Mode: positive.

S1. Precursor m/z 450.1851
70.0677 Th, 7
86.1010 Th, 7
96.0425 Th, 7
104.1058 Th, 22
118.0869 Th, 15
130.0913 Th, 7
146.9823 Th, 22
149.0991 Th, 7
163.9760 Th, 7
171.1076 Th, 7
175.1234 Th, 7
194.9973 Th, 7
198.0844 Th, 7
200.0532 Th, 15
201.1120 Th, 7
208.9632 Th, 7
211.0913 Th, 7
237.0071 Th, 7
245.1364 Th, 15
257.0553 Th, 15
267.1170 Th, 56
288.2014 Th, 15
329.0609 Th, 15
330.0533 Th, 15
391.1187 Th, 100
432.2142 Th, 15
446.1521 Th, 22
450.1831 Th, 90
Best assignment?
Losses from the precursor: C3H9N to 391.1187. By mass alone: 118.0869 C5H12NO2+. RT 5.7 min.

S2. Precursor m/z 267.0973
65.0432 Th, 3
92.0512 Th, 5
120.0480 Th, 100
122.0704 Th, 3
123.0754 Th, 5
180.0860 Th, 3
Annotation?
Likely formula C12H14N2O5 ([M+H]+, ion C12H15N2O5+). Much of the strong signal is not assigned to this ion. RT 5.7 min.

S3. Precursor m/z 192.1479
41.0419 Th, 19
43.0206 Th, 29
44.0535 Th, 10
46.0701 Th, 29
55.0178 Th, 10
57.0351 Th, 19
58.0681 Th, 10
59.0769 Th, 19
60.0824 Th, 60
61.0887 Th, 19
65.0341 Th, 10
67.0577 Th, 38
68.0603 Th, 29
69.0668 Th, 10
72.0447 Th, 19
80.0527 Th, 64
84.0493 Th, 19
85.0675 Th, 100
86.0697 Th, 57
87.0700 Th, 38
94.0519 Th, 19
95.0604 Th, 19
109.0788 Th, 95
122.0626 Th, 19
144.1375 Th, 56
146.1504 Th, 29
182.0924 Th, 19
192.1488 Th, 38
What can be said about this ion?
By mass alone: 60.0824 C3H10N+. RT 5.7 min.

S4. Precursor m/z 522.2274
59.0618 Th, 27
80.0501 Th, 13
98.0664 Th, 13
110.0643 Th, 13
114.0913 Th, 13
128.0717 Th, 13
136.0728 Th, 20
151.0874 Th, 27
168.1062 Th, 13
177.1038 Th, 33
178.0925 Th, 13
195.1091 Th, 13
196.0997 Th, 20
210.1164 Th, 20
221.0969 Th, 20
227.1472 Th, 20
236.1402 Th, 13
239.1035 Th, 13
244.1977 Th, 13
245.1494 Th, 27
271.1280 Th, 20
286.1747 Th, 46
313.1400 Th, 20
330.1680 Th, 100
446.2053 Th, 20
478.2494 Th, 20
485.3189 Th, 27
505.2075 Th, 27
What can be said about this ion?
Losses from the precursor: NH3 to 505.2075. By mass alone: 80.0501 C5H6N+, 59.0618 C2H7N2+. RT 5.8 min.

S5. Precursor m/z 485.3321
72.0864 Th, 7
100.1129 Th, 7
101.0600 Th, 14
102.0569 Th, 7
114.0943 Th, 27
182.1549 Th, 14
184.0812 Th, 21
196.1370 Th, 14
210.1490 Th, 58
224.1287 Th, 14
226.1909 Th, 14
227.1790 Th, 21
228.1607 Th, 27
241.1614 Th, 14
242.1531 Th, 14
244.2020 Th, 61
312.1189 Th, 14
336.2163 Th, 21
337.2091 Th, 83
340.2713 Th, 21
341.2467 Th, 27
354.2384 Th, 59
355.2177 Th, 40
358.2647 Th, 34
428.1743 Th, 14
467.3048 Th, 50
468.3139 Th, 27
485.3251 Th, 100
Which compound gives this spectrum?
Losses from the precursor: NH3 to 468.3139. By mass alone: 102.0569 C4H8NO2+, 100.1129 C6H14N+. RT 5.8 min.

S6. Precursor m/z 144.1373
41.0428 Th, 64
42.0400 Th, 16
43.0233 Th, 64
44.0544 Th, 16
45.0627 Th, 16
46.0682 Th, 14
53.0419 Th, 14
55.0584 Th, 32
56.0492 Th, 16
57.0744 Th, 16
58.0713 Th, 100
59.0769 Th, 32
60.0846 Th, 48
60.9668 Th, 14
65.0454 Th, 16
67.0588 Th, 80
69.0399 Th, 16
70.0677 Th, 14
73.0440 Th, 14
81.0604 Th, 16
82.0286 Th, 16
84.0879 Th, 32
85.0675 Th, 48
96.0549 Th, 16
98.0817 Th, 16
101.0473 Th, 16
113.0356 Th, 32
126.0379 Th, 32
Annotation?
Best ion formula, uncertain: C8H18NO+. Much of the strong signal is not assigned to this ion. RT 5.8 min.

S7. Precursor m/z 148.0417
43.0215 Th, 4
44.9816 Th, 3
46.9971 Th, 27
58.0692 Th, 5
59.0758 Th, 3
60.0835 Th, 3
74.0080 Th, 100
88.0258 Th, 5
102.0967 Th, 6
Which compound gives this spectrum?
Best ion formula, uncertain: C5H10NO2S+. Another ion of the same compound would help confirm this. Confidence 0.89. RT 5.8 min.
Peak assignments: 74.0080 C2H4NS+ (C3H6O2 lost)

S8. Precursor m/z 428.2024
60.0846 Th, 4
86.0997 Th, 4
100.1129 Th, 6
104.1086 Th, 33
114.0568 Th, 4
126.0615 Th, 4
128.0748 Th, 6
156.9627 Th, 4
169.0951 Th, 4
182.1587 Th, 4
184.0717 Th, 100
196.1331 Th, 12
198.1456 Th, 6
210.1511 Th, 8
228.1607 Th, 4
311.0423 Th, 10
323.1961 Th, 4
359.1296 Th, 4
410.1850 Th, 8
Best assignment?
By mass alone: 104.1086 C5H14NO+, 100.1129 C6H14N+. RT 5.8 min.

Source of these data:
Organism or sample type: Haliotis discus hannai
Acquired on: ABI Sciex 5600 TripleTOF
Method: positive ion mode, HILIC
Acclimation: 30 °C for 62 days
Material: hepatopancreas
Treatment: 31 °C acute heat for 3 hours
Sample metadata: heat exposure: group H exposure to 31°C for 3hours; chromatography: HILIC; Acquity UPLC BEH Amide (100 x 2.1mm, 1.7µm)
Dataset: Metabolomics Adaptation of Juvenile Pacific Abalone Haliotis discus hannai to Heat Stress
Accession: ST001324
